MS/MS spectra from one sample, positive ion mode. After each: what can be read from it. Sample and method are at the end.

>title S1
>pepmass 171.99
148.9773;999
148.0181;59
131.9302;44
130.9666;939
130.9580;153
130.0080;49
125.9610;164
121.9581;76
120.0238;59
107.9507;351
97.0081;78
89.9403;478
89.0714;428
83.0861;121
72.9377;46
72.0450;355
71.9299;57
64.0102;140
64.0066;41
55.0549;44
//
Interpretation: Likely inorganic or metal-containing ion. Eluted at 203 s.

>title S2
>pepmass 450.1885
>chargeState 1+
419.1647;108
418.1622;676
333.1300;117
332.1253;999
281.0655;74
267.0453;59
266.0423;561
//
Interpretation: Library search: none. Formula: undetermined. Eluted at 203 s.

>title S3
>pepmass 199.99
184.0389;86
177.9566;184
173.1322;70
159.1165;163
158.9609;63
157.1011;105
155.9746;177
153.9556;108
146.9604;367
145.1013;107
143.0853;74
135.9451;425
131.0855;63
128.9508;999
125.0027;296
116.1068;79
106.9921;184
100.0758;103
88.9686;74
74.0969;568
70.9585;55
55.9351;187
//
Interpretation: Probably not a sample metabolite as such: iron adduct ion, FeC4H13O3Cl+. Eluted at 203 s.

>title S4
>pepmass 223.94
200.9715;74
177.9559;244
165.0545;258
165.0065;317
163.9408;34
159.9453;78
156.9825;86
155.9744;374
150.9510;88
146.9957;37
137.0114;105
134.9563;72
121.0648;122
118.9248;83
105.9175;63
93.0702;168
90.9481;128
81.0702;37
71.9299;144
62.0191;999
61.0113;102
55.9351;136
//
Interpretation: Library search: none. Formula: undetermined. Eluted at 204 s.

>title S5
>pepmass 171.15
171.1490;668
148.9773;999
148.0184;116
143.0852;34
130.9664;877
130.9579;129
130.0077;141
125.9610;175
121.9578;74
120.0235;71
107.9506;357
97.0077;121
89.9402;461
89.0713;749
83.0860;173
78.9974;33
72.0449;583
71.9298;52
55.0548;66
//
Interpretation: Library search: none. Formula: undetermined. By mass alone: 89.0713 C3H9N2O+, 83.0860 C6H11+, 72.0449 C3H6NO+. Eluted at 204 s.

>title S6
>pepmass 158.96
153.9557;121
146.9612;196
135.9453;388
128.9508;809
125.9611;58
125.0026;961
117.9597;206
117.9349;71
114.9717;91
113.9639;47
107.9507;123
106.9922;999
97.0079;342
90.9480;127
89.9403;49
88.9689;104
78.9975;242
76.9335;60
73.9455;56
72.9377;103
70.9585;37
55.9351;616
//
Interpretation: Likely inorganic or metal-containing ion. Eluted at 204 s.

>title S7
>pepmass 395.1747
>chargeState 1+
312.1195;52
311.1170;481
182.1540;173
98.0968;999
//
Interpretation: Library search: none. Formula: undetermined. By mass alone: 98.0968 C6H12N+. Eluted at 205 s.

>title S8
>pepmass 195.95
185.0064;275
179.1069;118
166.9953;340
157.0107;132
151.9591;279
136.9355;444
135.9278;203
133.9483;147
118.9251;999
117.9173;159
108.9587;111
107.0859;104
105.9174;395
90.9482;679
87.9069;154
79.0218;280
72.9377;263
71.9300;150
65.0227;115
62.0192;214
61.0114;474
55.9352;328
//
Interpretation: Likely inorganic or metal-containing ion. Eluted at 205 s.

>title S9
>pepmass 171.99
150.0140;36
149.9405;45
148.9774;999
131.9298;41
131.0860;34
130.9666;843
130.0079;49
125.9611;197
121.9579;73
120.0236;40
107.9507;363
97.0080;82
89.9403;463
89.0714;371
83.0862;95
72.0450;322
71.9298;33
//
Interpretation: Likely inorganic or metal-containing ion. Eluted at 206 s.

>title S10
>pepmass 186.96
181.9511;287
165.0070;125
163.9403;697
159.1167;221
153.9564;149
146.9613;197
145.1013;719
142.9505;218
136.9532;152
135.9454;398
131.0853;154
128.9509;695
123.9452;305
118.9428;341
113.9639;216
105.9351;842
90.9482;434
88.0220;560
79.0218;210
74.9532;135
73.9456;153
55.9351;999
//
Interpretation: Likely inorganic or metal-containing ion. Eluted at 206 s.

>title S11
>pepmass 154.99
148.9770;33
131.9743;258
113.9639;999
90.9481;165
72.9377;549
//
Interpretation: Likely inorganic or metal-containing ion. Eluted at 207 s.

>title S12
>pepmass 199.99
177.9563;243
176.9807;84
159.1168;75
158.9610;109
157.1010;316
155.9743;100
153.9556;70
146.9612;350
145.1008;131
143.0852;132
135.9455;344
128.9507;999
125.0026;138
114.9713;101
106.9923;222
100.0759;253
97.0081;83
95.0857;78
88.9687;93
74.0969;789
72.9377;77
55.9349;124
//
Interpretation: Probably not a sample metabolite as such: iron adduct ion, FeC4H13O3Cl+. Eluted at 207 s.

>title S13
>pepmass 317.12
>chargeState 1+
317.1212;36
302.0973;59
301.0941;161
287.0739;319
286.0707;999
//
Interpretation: Best ion formula, uncertain: C17H18NO5+. What was isolated is the M+1 isotope of that ion. Eluted at 208 s.

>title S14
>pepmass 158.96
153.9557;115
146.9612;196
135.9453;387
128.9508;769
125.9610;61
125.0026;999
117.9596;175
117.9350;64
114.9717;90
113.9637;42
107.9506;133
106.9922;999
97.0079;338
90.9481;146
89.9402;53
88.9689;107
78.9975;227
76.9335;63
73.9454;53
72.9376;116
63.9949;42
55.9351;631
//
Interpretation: Likely inorganic or metal-containing ion. Eluted at 208 s.

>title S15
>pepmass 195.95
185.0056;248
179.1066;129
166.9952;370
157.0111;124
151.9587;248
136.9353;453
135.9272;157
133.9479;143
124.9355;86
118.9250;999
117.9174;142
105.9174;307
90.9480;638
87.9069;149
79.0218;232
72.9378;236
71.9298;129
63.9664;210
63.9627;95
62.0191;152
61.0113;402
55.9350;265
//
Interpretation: Likely inorganic or metal-containing ion. Eluted at 209 s.

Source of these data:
Organism or sample type: Euphorbiaceae
Mass spectrometer: Q-Exactive Plus
Preparation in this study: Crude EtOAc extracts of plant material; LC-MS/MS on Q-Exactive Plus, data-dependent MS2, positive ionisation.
Extract: ethyl acetate
Material: plant crude extract
Method: Q-Exactive Plus, ddMS2, positive mode
Setting: New Caledonia
Study: New Caledonian Euphorbiaceae part2
